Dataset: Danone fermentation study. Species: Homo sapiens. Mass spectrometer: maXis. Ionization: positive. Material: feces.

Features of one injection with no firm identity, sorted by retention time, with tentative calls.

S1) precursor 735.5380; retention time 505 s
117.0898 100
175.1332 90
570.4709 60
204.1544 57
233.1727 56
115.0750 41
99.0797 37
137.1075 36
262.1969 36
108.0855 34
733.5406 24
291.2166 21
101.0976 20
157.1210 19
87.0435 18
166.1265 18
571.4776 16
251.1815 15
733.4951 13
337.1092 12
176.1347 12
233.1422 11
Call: Low-mass fragments fit 137.1075 C8H13N2+, 87.0435 C4H7O2+.

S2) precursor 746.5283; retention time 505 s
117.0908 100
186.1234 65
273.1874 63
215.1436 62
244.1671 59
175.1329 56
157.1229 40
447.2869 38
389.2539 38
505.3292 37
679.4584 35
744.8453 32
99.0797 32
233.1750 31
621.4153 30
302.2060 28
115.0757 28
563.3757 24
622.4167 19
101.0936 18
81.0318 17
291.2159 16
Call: Low-mass fragments fit 157.1229 C9H17O2+, 115.0757 C6H11O2+.

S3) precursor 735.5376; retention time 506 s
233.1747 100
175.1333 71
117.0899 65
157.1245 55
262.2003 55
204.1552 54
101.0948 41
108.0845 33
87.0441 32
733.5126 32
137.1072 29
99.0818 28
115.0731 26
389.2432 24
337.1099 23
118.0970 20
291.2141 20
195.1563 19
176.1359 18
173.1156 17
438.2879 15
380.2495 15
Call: Low-mass fragments fit 137.1072 C8H13N2+, 118.0970 C4H12N3O+, 87.0441 C4H7O2+.

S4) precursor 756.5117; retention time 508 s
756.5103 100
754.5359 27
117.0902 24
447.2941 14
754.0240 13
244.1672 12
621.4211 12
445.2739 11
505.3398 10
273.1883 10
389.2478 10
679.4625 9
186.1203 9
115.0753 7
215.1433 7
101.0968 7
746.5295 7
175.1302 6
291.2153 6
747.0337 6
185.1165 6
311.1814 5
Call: Low-mass fragments fit 115.0753 C6H11O2+, 101.0968 C6H13O+.

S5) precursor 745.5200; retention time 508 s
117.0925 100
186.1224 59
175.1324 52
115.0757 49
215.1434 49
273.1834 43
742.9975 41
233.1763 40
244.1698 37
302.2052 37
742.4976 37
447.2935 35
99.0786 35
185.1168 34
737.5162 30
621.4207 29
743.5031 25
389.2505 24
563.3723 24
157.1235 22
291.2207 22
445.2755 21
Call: Low-mass fragments fit 115.0757 C6H11O2+.

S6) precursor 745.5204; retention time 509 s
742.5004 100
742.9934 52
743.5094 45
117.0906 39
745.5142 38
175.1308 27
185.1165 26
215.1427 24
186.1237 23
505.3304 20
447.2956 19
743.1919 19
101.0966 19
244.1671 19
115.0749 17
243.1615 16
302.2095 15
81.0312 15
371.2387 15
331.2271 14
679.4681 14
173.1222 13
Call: Low-mass fragments fit 101.0966 C6H13O+.

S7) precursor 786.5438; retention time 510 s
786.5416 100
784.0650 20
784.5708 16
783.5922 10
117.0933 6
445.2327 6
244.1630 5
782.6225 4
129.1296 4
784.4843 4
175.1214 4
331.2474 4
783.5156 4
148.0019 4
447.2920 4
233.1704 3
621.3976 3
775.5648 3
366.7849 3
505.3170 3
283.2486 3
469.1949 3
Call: Tentative composition C46H77NO7P+. This scan alone may not settle the call.

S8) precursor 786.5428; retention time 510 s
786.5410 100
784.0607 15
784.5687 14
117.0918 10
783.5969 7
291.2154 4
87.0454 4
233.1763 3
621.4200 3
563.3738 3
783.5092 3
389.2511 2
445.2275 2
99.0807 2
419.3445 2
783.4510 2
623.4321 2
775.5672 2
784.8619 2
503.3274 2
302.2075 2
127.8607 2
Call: Tentative composition C46H77NO7P+. This scan alone may not settle the call.

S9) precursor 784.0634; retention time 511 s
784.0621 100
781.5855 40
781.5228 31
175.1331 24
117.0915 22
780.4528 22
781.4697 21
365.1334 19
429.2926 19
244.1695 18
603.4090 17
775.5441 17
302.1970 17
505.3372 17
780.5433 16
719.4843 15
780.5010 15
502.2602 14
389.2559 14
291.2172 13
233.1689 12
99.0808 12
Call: Low-mass fragments fit 117.0915 C6H13O2+, 99.0808 C6H11O+.

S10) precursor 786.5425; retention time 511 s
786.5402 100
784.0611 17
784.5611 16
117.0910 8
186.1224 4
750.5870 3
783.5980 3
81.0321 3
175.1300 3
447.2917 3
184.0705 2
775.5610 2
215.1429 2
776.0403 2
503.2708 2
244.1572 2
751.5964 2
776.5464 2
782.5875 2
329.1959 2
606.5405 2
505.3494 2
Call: Tentative composition C46H77NO7P+. This scan alone may not settle the call.

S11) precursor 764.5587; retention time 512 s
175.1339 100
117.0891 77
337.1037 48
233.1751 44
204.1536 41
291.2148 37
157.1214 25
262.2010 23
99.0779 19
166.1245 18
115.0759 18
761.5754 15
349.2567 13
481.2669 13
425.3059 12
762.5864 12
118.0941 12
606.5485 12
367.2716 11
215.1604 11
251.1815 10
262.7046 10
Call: Tentative composition C44H79NO7P+. This scan alone may not settle the call.

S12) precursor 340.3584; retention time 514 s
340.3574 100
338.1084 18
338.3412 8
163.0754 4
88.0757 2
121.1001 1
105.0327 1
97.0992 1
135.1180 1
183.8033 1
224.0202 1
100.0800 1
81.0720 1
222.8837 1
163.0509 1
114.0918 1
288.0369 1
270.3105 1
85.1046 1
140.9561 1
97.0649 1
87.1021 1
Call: Tentative composition C22H46NO+.

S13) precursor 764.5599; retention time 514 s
117.0906 100 C6H13O2+
175.1324 91 C9H19O3+
233.1729 84
204.1562 52
291.2118 39 C22H27+
157.1240 29
99.0798 26 C6H11O+
108.0857 25
262.1950 22
291.7222 20
115.0746 18 C6H11O2+
166.1309 18
176.1360 17
137.1068 17
87.0442 15 C4H7O2+
101.0957 14 C6H13O+
483.3447 13
349.2492 12 C18H38O4P+
195.1498 12
118.0963 12
367.2631 11 C25H35O2+
224.1745 10
Call: A weak lead: PC 36:4, C44H80NO8P, [M+H-H2O]+. This scan alone may not settle the call.

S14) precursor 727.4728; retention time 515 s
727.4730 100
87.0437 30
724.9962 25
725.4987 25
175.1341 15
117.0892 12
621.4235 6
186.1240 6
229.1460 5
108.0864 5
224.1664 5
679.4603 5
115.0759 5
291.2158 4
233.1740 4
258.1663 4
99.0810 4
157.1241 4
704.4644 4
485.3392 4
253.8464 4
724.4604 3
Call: Low-mass fragments fit 115.0759 C6H11O2+, 99.0810 C6H11O+, 87.0437 C4H7O2+.

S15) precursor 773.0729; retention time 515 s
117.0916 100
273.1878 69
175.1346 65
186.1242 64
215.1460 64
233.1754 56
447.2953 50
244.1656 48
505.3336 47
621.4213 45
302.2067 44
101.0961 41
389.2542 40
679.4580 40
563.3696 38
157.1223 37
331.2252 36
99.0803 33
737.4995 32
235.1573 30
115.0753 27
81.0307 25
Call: Low-mass fragments fit 157.1223 C9H17O2+, 117.0916 C6H13O2+, 101.0961 C6H13O+.
